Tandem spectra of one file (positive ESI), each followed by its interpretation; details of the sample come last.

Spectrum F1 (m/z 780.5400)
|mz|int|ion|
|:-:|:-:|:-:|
|79.057|12||
|81.073|14||
|82.068|14||
|83.053|3||
|83.088|10||
|86.099|21||
|91.056|4|C7H7+|
|93.073|14||
|95.088|12||
|96.084|7||
|97.105|4||
|105.047|2||
|107.087|6||
|109.105|3||
|121.104|3||
|125.002|18||
|135.120|5||
|184.077|85|C12H10NO+|
|185.078|3||
|236.240|100|C16H30N+|
|237.243|17||
|238.246|2||
|308.296|21|C20H38NO+|
|502.501|28|C34H64NO+|
|503.507|11||
|520.512|27|C34H66NO2+|
|521.514|13||
|762.544|4||
|763.537|3||
-> Probably PI-Cer 34:1;O2, C40H78NO11P, as [M+H]+. (p = 0.77). Retention 5.6 min.

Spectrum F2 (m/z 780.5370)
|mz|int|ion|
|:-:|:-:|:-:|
|79.058|5||
|81.071|7|C6H9+|
|82.069|4||
|83.052|3||
|83.087|3||
|86.100|17||
|93.073|6||
|95.089|7||
|96.082|3||
|97.104|3||
|98.988|2||
|107.087|3||
|121.103|2||
|125.003|16||
|135.121|3||
|184.075|100||
|185.078|5||
|236.240|50|C16H30N+|
|237.245|4||
|264.272|3||
|308.298|8|C20H38NO+|
|309.298|2||
|502.499|23|C34H64NO+|
|503.502|6||
|520.511|18|C34H66NO2+|
|521.519|5||
|522.528|4|C34H68NO2+|
-> Probably PI-Cer 34:1;O2, C40H78NO11P, as [M+H]+. (p = 0.77). Retention 6.1 min.

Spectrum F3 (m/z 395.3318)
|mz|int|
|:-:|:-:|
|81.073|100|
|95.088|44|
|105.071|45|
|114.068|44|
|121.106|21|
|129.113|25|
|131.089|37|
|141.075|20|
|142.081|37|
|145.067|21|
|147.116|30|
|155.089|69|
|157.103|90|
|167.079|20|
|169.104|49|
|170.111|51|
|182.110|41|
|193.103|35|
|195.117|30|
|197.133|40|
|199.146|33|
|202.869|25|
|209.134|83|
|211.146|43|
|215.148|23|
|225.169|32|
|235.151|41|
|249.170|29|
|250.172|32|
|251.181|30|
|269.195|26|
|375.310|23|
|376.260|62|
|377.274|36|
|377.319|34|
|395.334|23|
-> Best ion formula, uncertain: C28H43O+. Much of the strong signal is not assigned to this ion. Retention 3.2 min.

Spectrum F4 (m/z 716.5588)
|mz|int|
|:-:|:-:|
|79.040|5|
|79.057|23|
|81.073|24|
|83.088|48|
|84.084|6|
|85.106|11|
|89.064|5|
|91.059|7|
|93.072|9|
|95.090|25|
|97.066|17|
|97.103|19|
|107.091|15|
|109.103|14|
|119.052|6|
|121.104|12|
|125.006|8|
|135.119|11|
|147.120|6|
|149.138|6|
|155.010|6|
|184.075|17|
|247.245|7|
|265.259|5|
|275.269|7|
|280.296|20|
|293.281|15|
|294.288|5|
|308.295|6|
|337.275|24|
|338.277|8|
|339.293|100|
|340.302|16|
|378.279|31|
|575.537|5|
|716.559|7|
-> The ion is C40H79NO7P+. Much of the strong signal is not assigned to this ion. Retention 6.5 min.

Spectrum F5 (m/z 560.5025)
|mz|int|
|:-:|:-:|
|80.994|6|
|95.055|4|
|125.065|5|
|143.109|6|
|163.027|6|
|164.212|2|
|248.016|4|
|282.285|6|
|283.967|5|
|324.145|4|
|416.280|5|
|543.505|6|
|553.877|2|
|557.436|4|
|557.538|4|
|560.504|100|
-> The ion is C34H67NNaO3+. This ion alone may not settle the call. Retention 6.3 min.

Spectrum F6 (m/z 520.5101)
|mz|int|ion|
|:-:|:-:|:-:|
|79.059|6||
|81.073|7||
|82.068|25||
|83.071|4||
|95.089|3||
|96.086|3||
|224.239|4||
|236.240|100|C16H30N+|
|237.241|16||
|238.244|3||
|254.249|8|C16H32NO+|
|255.253|3||
-> A weak lead: Cer 34:1;O2, C34H67NO3, [M+H-H2O]+. (p = 0.66). Retention 6.2 min.

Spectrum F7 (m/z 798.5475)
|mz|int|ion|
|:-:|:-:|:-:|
|81.073|6||
|83.089|6||
|86.099|21||
|87.104|3||
|93.074|3||
|95.087|4||
|109.102|4|C8H13+|
|123.120|3||
|125.003|12||
|184.076|100|C12H10NO+|
|185.077|3||
|236.239|3||
|254.252|6||
|272.259|8|C16H34NO2+|
|284.298|4||
|520.505|3||
|538.521|35|C34H68NO3+|
|539.520|12|C38H67O+|
-> Ion C40H81NO12P+, likely [M+H]+ of C40H80NO12P; structure open. Likely class: Sphingolipids. (p = 0.92). Retention 5.3 min.

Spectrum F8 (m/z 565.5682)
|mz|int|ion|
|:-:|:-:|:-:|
|79.058|11||
|81.072|14||
|83.088|18||
|84.086|4||
|85.100|5|C6H13+|
|86.100|25||
|88.077|6|C4H10NO+|
|93.070|15|C7H9+|
|95.087|7||
|97.061|6||
|97.108|6||
|99.087|6||
|102.094|11||
|111.083|6||
|115.097|5||
|116.108|7|C6H14NO+|
|121.104|12||
|123.115|10||
|124.999|8||
|153.129|6|C10H17O+|
|168.147|5||
|183.115|5||
|184.071|5||
|184.208|4||
|221.013|5||
|238.959|6||
|248.244|4||
|253.153|10||
|265.252|12|C18H33O+|
|266.127|5||
|282.283|38|C18H36NO+|
|282.889|5||
|283.286|11||
|284.298|100|C18H38NO+|
|285.300|21||
|563.428|4||
-> The ion is C36H73N2O2+. This scan alone may not settle the call. (p = 0.94). Retention 3.7 min.
Possible structures for C36H72N2O2 [M+H]+ (probability): CCCCCCCCCCCCCCCCCC(=O)NC(C)NC(=O)CCCCCCCCCCCCCCC (in silico): 0.12; other: 0.88

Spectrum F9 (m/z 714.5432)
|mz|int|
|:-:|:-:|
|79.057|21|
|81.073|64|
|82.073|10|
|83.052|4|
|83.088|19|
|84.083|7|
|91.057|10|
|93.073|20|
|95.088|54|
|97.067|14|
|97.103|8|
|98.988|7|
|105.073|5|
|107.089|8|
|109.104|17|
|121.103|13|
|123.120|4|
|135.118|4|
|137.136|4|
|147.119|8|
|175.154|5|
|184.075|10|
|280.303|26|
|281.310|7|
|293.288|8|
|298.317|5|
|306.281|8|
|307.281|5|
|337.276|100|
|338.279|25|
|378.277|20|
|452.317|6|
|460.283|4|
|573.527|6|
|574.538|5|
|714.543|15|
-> Best ion formula, uncertain: C40H77NO7P+. This scan alone may not settle the call. Much of the strong signal is not assigned to this ion. Retention 6.0 min.

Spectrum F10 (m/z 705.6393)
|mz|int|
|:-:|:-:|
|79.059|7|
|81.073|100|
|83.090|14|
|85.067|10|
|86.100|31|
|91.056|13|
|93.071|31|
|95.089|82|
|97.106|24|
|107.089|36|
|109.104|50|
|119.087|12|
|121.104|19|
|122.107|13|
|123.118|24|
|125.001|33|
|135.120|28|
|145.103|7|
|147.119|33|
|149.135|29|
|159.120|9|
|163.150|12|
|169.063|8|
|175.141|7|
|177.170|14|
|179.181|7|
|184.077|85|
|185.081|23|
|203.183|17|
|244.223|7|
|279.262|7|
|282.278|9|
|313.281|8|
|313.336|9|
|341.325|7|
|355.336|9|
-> No formula scored well. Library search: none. Retention 3.9 min.

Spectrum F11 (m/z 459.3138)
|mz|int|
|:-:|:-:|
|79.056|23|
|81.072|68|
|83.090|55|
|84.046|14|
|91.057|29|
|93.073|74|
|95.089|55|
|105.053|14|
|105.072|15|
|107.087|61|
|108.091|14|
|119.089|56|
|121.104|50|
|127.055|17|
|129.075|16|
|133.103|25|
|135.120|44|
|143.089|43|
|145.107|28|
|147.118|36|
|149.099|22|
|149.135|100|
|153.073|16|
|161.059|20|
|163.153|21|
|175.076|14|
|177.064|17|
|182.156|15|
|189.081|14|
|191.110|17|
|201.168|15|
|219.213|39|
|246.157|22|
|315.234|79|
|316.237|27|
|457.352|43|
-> Best ion formula, uncertain: C28H43O5+. The call may need more than this one scan. Much of the strong signal is not assigned to this ion. Retention 3.3 min.

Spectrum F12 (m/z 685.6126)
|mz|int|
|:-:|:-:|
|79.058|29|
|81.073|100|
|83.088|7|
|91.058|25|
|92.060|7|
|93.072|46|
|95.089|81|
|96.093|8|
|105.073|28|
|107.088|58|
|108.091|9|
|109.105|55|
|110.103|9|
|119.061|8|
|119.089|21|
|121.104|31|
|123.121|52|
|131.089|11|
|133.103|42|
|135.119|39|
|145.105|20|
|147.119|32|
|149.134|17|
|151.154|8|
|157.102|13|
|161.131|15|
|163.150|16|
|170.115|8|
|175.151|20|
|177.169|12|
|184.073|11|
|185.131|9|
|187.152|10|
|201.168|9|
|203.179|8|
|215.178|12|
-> No formula scored well. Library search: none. Retention 4.7 min.

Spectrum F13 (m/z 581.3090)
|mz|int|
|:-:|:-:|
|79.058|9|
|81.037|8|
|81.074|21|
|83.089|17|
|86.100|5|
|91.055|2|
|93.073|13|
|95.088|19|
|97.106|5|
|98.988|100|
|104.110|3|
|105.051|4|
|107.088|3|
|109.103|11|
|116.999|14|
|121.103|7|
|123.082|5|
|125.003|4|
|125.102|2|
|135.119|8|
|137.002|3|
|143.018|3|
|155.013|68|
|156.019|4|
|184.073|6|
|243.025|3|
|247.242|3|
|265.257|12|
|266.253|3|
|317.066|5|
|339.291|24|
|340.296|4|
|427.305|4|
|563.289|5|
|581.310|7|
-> Best ion formula, uncertain: C27H50O11P+. This ion alone may not settle the call. Much of the strong signal is not assigned to this ion. Retention 2.9 min.

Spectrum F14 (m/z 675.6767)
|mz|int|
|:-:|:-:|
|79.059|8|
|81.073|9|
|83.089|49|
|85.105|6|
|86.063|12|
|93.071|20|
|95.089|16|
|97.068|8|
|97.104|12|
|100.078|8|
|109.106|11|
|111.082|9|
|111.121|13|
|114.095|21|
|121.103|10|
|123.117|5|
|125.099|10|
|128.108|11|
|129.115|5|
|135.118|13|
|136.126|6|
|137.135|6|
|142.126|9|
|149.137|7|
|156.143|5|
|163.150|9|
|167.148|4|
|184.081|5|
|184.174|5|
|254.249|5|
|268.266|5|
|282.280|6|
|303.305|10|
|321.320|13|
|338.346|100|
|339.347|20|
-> Best ion formula, uncertain: C44H87N2O2+. This scan alone may not settle the call. Retention 4.4 min.

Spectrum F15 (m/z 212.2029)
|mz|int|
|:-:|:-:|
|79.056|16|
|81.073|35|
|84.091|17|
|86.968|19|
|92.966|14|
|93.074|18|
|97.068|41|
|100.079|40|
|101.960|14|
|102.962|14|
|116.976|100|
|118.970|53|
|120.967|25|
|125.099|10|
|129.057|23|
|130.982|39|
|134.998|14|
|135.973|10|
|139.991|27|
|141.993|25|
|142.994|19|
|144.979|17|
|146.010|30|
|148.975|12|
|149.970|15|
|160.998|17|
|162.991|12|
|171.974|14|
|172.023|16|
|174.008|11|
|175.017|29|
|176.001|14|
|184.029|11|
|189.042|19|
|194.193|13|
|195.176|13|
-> Losses from the precursor: NH3 to 195.176, H2O to 194.193. No formula scored well. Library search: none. Retention 3.4 min.

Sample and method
Source: Mus musculus
Mass spectrometer: maXis
Material: ear tissue
Project: Molecular changes associated with cutaneous leishmaniasis
